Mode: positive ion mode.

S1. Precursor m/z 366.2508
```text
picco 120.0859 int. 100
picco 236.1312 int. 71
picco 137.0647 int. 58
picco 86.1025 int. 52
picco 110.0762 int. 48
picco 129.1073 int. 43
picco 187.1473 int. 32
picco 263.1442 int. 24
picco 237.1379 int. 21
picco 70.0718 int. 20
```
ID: Unassigned. Retention time: 178 s.

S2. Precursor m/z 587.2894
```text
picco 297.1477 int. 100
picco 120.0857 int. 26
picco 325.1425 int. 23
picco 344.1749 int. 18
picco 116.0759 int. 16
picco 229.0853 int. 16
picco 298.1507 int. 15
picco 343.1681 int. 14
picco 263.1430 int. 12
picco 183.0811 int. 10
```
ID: C33H39N4O6+; most likely C33H38N4O6 as [M+H]+. No structure assigned. Class: Tetrapyrroles and derivatives. This scan alone may not settle the call. Retention time: 261 s.
Peaks: 183.0811 C13H11O+; 343.1681 C19H23N2O4+
Structure candidates for C33H38N4O6 [M+H]+, most likely first: 11% C=CC1=C(C)C(Cc2[nH]c(C=C3N=C(CC4NC(=O)C(C)=C4C=C)C(C)=C3CCC(=O)O)c(CCC(=O)O)c2C)NC1=O (in silico); 89% other

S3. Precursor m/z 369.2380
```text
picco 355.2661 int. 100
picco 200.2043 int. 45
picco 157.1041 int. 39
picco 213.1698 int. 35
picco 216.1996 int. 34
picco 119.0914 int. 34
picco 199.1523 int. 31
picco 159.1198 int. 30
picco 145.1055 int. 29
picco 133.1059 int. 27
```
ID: Unknown. Retention time: 290 s.

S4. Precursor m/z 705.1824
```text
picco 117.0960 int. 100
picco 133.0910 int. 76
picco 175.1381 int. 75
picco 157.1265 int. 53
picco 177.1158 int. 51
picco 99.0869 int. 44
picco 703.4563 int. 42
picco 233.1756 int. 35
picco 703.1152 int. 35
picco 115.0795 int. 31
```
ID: Not annotated. Retention time: 546 s.

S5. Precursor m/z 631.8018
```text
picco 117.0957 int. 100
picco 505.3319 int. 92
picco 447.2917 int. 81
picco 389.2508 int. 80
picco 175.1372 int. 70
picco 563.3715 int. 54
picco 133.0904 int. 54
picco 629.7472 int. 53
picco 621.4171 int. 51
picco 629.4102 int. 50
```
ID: Unknown. Retention time: 557 s.

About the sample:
Organism or sample type: Mus musculus
Instrument: impact
Time: day 90 post-infection
Treatment: uninfected control
Infection phase: post
Latitude and longitude as deposited: 32.84 N, 117.26 W
Method: LC-MS C18 positive ESI, maXis Impact
Material: feces
Health: healthy
Extract: 50% methanol
MassIVE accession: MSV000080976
